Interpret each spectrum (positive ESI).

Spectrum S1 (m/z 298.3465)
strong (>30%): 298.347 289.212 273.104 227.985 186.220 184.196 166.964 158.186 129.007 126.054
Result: Best ion formula, uncertain: C20H44N+. A better scan would help confirm this. Some main peaks are unassigned, so the spectrum may be mixed. Elutes at 5.9 min.

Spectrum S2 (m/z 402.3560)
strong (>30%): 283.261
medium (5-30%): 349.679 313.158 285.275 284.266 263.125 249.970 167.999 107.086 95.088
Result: Best ion formula, uncertain: C23H48NO4+. A better scan would help confirm this. Some main peaks are unassigned, so the spectrum may be mixed. Elutes at 5.9 min.

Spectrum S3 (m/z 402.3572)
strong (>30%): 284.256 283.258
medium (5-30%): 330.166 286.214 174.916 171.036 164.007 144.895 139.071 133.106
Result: Best ion formula, uncertain: C23H48NO4+. A better scan would help confirm this. Some main peaks are unassigned, so the spectrum may be mixed. Elutes at 5.9 min.

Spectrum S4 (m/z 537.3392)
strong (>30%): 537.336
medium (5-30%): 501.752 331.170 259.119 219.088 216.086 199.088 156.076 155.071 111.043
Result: Best ion formula, uncertain: C28H50NaO8+. Elutes at 6.0 min.

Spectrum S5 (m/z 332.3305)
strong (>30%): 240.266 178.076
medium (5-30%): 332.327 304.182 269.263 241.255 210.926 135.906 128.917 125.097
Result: Best ion formula, uncertain: C23H42N+. Some main peaks are unassigned, so the spectrum may be mixed. Elutes at 6.0 min.

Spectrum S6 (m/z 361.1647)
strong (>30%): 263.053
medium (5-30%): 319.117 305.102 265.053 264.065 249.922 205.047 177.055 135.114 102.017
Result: Best ion formula, uncertain: C20H25O6+. Elutes at 6.1 min.
Annotated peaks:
- m/z 177.055 C10H9O3+
- m/z 263.053 C13H11O6+ (C7H14 lost)
- m/z 305.102 C16H17O6+ (C4H8 lost)
- m/z 319.117 C17H19O6+ (C3H6 lost)

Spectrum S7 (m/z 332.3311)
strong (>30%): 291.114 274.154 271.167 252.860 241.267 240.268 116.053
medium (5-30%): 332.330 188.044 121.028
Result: [M]+ of C23H42N: Benzyl-dimethyl-tetradecylammonium, CCCCCCCCCCCCCC[N+](C)(C)Cc1ccccc1, or an isomer much like it. Some main peaks are unassigned, so the spectrum may be mixed. Elutes at 6.1 min.

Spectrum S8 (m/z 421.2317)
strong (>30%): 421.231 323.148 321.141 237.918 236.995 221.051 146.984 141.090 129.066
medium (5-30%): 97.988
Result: [M+Na]+ of C18H39O7P; best candidate, uncertain: Tri(butoxyethyl)phosphate, CCCCOCCOP(=O)(OCCOCCCC)OCCOCCCC. Elutes at 6.1 min.

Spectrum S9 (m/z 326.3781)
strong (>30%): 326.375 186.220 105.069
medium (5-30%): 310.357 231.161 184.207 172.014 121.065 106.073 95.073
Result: Tentatively Didecyl-dimethylammonium, CCCCCCCCCC[N+](C)(C)CCCCCCCCCC or a related isomer (C22H48N, [M]+). Elutes at 6.3 min.

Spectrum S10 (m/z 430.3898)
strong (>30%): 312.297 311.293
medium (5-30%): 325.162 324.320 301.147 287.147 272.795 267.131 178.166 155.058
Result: Best ion formula, uncertain: C25H52NO4+. A better scan would help confirm this. Some main peaks are unassigned, so the spectrum may be mixed. Elutes at 6.3 min.

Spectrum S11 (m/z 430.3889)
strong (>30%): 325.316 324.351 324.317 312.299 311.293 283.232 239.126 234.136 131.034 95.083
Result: Best ion formula, uncertain: C25H52NO4+. A better scan would help confirm this. Some main peaks are unassigned, so the spectrum may be mixed. Elutes at 6.3 min.

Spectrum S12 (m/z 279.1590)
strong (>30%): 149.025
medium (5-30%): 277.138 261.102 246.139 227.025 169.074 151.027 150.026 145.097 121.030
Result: Likely formula C16H22O4 ([M+H]+, ion C16H23O4+). Some main peaks are unassigned, so the spectrum may be mixed. Elutes at 6.4 min.

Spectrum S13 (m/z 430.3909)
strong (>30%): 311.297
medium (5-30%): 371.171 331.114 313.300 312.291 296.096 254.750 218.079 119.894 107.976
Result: Best ion formula, uncertain: C25H52NO4+. A better scan would help confirm this. Some main peaks are unassigned, so the spectrum may be mixed. Elutes at 6.4 min.

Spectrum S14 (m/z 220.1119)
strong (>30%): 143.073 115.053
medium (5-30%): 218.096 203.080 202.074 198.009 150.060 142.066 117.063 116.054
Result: [M+H]+ of C16H13N; best candidate, uncertain: N-Phenyl-2-naphthylamine, c1ccc(Nc2ccc3ccccc3c2)cc1. Elutes at 6.4 min.

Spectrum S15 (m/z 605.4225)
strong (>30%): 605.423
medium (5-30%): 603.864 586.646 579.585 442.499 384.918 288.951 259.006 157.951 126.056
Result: Best ion formula, uncertain: C30H62NaO10+. This ion alone may not settle the call. Some main peaks are unassigned, so the spectrum may be mixed. Elutes at 6.4 min.

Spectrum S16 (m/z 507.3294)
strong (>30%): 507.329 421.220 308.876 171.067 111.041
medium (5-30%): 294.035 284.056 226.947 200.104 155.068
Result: Best ion formula, uncertain: C29H47O7+. A better scan would help confirm this. Some main peaks are unassigned, so the spectrum may be mixed. Elutes at 6.4 min.

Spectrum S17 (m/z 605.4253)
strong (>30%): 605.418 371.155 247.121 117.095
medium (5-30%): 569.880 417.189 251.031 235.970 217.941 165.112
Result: Best ion formula, uncertain: C30H62NaO10+. This ion alone may not settle the call. Some main peaks are unassigned, so the spectrum may be mixed. Elutes at 6.4 min.

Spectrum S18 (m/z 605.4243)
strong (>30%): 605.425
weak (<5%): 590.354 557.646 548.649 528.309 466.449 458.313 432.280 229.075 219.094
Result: Best ion formula, uncertain: C30H62NaO10+. This ion alone may not settle the call. Elutes at 6.5 min.

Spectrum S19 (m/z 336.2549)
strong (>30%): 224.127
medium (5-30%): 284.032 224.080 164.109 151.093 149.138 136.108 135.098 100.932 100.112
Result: Best ion formula, uncertain: C20H34NO3+. Some main peaks are unassigned, so the spectrum may be mixed. Elutes at 7.1 min.

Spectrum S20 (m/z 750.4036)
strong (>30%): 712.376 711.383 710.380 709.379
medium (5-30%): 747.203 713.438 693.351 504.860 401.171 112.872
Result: Formula candidates: C39H60NO13+ 0.09. Elutes at 7.3 min.

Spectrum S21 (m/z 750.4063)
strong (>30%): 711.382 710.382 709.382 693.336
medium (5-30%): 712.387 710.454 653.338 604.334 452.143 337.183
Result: Formula candidates: C39H60NO13+ 0.09. Elutes at 7.5 min.

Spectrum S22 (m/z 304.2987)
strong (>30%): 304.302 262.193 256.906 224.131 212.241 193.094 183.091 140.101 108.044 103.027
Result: Best ion formula, uncertain: C21H38N+. A better scan would help confirm this. Some main peaks are unassigned, so the spectrum may be mixed. Elutes at 7.5 min.

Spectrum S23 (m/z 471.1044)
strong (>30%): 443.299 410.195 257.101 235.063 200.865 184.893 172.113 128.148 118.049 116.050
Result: By mass alone: 118.049 C4H8NO3+. Elutes at 7.6 min.

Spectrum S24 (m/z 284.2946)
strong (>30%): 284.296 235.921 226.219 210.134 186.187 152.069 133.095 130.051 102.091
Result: Best ion formula, uncertain: C18H38NO+. Elutes at 7.7 min.

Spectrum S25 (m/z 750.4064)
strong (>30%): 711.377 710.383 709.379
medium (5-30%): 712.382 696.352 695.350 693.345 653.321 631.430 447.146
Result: Formula candidates: C39H60NO13+ 0.14. Elutes at 7.7 min.

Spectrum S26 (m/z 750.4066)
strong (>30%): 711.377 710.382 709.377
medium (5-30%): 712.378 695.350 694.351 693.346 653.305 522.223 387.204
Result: Losses from the precursor: C4H8 to 694.351. Formula candidates: C39H60NO13+ 0.17. Elutes at 7.7 min.

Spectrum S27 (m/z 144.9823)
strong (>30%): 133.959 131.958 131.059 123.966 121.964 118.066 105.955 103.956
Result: Likely inorganic or metal-containing ion. Elutes at 7.8 min.

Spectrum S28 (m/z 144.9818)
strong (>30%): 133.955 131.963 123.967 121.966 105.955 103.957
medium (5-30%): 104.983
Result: Likely inorganic or metal-containing ion. Elutes at 7.9 min.

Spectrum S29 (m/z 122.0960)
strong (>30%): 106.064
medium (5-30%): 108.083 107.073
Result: [M+H]+ of C8H11N; best candidate, uncertain: N,N-Dimethylaniline, CN(C)c1ccccc1. Likely class: Pyridines and derivatives. Elutes at 7.9 min.
Structure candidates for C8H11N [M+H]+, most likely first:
- N,N-Dimethylaniline, CN(C)c1ccccc1 (56%)
- 2,4,6-Trimethylpyridine, Cc1cc(C)nc(C)c1 (5%)
- not listed (39%)
Annotated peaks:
- m/z 106.064 C7H8N+ (CH4 lost)

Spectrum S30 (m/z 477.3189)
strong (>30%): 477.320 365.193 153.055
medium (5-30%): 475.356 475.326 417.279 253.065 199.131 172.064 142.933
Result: Best ion formula, uncertain: C26H46NaO6+. A better scan would help confirm this. Elutes at 8.0 min.

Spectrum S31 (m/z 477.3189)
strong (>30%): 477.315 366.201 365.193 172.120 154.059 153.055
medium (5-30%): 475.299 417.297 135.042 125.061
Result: Best ion formula, uncertain: C26H46NaO6+. A better scan would help confirm this. Elutes at 8.0 min.

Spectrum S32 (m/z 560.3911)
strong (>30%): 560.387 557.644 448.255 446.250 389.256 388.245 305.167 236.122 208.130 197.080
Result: Likely formula C31H55NO6 ([M+Na]+, ion C31H55NNaO6+). A better scan would help confirm this. Elutes at 8.0 min.
Annotated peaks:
- m/z 208.130 C10H19NNaO2+
- m/z 388.245 C21H35NNaO4+
- m/z 446.250 C23H37NNaO6+
- m/z 560.387 C31H55NNaO6+ precursor

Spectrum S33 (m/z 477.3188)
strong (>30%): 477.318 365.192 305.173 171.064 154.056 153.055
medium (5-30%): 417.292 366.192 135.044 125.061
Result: Likely formula C26H46O6 ([M+Na]+, ion C26H46NaO6+). Elutes at 8.1 min.
Structure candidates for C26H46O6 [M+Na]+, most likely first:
- CCCCC(CC)COC(=O)C1CCC(OC(C)=O)CC1C(=O)OCC(CC)CCCC (in silico) (6%)
- CCCCC(CC)COC(=O)C1CC(OC(C)=O)CC(C(=O)OCC(CC)CCCC)C1 (in silico) (4%)
- not listed (90%)
Annotated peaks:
- m/z 125.061 C7H9O2+
- m/z 135.044 C8H7O2+
- m/z 305.173 C16H26NaO4+
- m/z 365.192 C18H30NaO6+
- m/z 477.318 C26H46NaO6+ precursor

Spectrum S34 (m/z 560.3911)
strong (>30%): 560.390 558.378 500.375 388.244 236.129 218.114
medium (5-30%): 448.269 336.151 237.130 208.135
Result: Likely formula C31H55NO6 ([M+Na]+, ion C31H55NNaO6+). A better scan would help confirm this. Elutes at 8.1 min.
Annotated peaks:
- m/z 208.135 C12H18NO2+
- m/z 218.114 C11H17NNaO2+
- m/z 237.130 C17H17O+
- m/z 388.244 C21H35NNaO4+
- m/z 448.269 C23H39NNaO6+
- m/z 560.390 C31H55NNaO6+ precursor

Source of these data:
Acquired on: maXis
Preparation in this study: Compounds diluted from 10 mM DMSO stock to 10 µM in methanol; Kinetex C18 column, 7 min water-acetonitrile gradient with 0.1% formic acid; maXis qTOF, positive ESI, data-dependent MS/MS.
Study design: Spectral library of NIH Natural Product Library compounds, each acquired as a single pure compound at 10 µM in methanol by LC-MS/MS. There is no biological comparison; the runs serve as reference spectra.
Method: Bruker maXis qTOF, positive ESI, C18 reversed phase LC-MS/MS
Run type: standard
Material: natural product library compound MLS001162662
Title: NIH Natural Products Library
